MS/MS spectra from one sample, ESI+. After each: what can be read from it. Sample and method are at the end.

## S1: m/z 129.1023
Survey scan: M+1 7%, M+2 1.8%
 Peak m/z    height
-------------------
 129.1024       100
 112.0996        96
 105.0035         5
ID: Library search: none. Tentative formulas, best first: C6H13N2O+ (56% of fragment height). Eluted at 26 s. CE 30.

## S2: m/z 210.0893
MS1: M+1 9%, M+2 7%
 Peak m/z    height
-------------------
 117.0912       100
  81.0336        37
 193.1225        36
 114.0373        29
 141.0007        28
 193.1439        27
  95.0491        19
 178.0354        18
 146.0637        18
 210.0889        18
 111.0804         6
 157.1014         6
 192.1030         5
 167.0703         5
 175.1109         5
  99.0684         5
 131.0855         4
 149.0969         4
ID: Composition C9H17KNO2+; not identified further. Another ion of the same compound would help confirm this. Eluted at 28 s. CE 30.

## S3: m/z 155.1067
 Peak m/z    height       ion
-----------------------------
 109.1013       100 C8H13+ (loss of CH2O2)
  73.0762        70
  81.0700        36 C6H9+ (loss of C3H6O2)
  83.0857        21 C6H11+ (loss of C3H4O2)
  91.0544        11 C7H7+ (loss of C2H8O2)
 111.0808        10 C7H11O+ (loss of C2H4O)
  95.0856         9 C7H11+ (loss of C2H4O2)
  85.0649         6 C5H9O+ (loss of C4H6O)
  93.0701         6 C7H9+ (loss of C2H6O2)
  71.0492         6 C4H7O+ (loss of C5H8O)
 107.0853         5 C8H11+ (loss of CH4O2)
 155.1070         5 C9H15O2+ precursor
 137.0963         4 C9H13O+ (loss of H2O)
  79.0543         4 C6H7+ (loss of C3H8O2)
 119.0855         4
  95.0492         3
ID: C9H15O2+; most likely C9H14O2 as [M+H]+. No structure assigned. The spectrum may be mixed. Eluted at 28 s. CE 30.

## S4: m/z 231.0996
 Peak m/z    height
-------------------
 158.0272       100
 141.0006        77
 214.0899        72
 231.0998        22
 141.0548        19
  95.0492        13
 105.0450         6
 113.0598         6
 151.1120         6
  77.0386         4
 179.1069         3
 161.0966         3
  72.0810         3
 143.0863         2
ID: Composition C9H20KO4+; not identified further. Another ion of the same compound would help confirm this. Some main peaks are unassigned, so the spectrum may be mixed. The spectrum may be mixed. Eluted at 28 s. CE 30.

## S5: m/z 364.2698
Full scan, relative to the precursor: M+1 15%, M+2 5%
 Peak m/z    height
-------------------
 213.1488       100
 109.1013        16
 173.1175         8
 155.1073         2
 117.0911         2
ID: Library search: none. Tentative formulas, best first: C18H38NO6+ (52% of fragment height). Small ions: 173.1175 C9H17O3+, 109.1013 C8H13+. Eluted at 37 s. CE 30.

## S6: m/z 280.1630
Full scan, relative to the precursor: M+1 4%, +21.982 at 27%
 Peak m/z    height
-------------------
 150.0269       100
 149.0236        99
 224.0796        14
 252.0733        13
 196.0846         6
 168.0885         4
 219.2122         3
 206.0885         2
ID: Composition C16H23O4+; not identified further. The selected precursor is its M+1 isotope peak. Eluted at 54 s. CE 30.

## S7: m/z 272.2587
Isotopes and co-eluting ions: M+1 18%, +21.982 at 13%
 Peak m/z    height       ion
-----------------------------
 272.2596       100 C16H34NO2+ precursor
 255.2319        50 C16H31O2+ (loss of NH3)
 254.2490        12 C16H32NO+ (loss of H2O)
  71.0857        12  C5H11+
 219.1635        12
  84.9594         9
ID: [M+H]+ of C16H33NO2; probably Myristoyl Ethanolamide, CCCCCCCCCCCCCC(=O)NCCO or a near isomer. Eluted at 83 s. CE 30.
Ranked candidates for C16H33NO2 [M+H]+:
  Myristoyl Ethanolamide, CCCCCCCCCCCCCC(=O)NCCO (0.12)
  other (0.88)

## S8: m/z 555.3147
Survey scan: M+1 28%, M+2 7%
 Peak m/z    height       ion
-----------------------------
 555.3145       100 C27H48NaO10+ precursor
 381.2978         3 C21H42NaO4+ (loss of C6H6O6)
 537.3033         1 C27H46NaO9+ (loss of H2O)
 138.8224         1
 219.1432         1
 500.4381         1
 138.8330         1
 153.0161         1 C5H6NaO4+
ID: [M+Na]+ of C27H48O10; a weak lead is CCCCCCCCCCCCCCCCCC(=O)OCC(O)COC(=O)CC(O)(CC(=O)O)C(=O)O or something close to it. Another ion of the same compound would help confirm this. Eluted at 182 s. CE 30.

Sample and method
Sample origin: Arabidopsis thaliana
Instrument: Thermo Q Exactive HF hybrid Orbitrap
Sample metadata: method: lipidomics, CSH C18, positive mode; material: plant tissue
Project: Arabidopsis Nit1 knockout metabolomics
Accession: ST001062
